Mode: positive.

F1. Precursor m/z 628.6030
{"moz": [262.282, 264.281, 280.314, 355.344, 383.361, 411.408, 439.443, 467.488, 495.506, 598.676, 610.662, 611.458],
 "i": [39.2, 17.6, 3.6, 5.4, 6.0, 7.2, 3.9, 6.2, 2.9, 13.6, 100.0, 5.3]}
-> Composition C42H78NO2+; not identified further. A better scan would help confirm this. Some main peaks are unassigned, so the spectrum may be mixed. Eluted at 1420 s.

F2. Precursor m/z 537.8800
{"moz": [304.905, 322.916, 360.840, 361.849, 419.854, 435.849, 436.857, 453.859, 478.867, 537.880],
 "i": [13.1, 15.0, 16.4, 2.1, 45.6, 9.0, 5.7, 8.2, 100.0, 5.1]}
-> Likely inorganic or metal-containing ion. (p = 0.80). Eluted at 1421 s.

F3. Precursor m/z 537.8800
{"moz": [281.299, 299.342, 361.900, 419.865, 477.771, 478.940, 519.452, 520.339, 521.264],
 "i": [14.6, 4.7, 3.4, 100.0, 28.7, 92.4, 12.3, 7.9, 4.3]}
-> Likely inorganic or metal-containing ion. (p = 0.80). Eluted at 1422 s.

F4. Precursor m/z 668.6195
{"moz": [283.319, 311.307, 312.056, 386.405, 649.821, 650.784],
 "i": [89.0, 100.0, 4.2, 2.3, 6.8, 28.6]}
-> Composition C41H82NO5+; not identified further. A better scan would help confirm this. Some main peaks are unassigned, so the spectrum may be mixed. Eluted at 1431 s.

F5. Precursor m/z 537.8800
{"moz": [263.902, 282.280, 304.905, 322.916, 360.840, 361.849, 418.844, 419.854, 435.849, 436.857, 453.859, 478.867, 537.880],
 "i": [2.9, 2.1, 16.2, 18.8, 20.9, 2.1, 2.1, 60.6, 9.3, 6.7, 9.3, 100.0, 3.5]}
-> Likely inorganic or metal-containing ion. (p = 0.80). Eluted at 1432 s.

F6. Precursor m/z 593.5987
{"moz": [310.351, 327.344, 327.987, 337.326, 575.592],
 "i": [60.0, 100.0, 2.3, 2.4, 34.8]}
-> Best ion formula, uncertain: C38H77N2O2+. Some main peaks are unassigned, so the spectrum may be mixed. Eluted at 1435 s.

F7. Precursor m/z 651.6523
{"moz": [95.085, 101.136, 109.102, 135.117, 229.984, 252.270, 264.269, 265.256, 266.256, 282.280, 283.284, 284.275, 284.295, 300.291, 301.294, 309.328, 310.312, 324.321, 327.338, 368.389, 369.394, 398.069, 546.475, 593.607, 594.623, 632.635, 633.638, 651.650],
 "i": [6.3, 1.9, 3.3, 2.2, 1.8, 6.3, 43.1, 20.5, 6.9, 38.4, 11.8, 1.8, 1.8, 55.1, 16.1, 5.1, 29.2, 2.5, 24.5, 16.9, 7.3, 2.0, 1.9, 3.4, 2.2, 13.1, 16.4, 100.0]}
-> Likely inorganic or metal-containing ion. A better scan would help confirm this. (p = 0.78). Eluted at 1437 s.

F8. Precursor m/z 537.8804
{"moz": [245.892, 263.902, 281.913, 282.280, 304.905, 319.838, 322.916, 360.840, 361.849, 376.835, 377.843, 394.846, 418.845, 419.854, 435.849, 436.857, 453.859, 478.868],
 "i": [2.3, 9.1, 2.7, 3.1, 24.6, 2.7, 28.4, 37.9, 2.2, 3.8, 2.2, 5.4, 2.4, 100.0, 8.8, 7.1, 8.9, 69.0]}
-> Likely inorganic or metal-containing ion. (p = 0.80). Eluted at 1447 s.

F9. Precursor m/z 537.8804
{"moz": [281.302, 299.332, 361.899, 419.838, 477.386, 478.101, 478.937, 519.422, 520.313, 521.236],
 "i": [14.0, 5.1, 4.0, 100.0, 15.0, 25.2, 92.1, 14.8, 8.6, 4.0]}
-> Likely inorganic or metal-containing ion. A better scan would help confirm this. (p = 0.78). Eluted at 1448 s.

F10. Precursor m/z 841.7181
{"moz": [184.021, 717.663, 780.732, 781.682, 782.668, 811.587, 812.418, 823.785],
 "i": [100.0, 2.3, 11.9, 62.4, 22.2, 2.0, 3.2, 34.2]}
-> Best ion formula, uncertain: C49H98N2O6P+. A better scan would help confirm this. Eluted at 1461 s.

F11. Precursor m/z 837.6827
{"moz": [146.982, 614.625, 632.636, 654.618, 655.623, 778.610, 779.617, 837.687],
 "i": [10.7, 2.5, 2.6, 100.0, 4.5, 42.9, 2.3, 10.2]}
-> Precursor loses C3H9N to 778.610. Probably SM 42:1;O2, C47H95N2O6P, as [M+Na]+. (p = 0.83). Eluted at 1463 s.

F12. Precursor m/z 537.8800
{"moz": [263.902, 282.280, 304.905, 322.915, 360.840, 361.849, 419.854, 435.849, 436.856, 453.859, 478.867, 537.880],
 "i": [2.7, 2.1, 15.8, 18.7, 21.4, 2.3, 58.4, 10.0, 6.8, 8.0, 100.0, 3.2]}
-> Likely inorganic or metal-containing ion. (p = 0.80). Eluted at 1471 s.

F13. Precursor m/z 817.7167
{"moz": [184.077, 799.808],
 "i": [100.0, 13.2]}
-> C47H98N2O6P+; most likely C47H97N2O6P as [M+H]+. No structure assigned. Likely class: Sphingolipids. A better scan would help confirm this. (p = 0.82). Eluted at 1473 s.

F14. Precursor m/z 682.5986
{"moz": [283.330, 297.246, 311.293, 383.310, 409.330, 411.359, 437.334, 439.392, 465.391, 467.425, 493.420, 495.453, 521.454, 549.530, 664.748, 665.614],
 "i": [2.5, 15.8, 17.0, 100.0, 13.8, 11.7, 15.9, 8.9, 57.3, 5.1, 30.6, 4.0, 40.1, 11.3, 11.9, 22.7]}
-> Composition C41H80NO6+; not identified further. Eluted at 1476 s.

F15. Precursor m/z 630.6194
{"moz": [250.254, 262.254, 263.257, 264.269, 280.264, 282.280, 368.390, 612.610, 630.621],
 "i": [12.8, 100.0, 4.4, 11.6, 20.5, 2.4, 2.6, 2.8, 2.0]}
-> A weak lead: Cer 42:2;O2, C42H81NO3, [M+H-H2O]+. (p = 0.65). Eluted at 1476 s.

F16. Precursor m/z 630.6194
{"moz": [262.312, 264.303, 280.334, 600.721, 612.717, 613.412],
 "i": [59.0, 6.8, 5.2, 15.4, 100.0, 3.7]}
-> Composition C42H80NO2+; not identified further. A better scan would help confirm this. Some main peaks are unassigned, so the spectrum may be mixed. Eluted at 1477 s.

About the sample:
Mass spectrometer: LTQ Velos ETD
Preparation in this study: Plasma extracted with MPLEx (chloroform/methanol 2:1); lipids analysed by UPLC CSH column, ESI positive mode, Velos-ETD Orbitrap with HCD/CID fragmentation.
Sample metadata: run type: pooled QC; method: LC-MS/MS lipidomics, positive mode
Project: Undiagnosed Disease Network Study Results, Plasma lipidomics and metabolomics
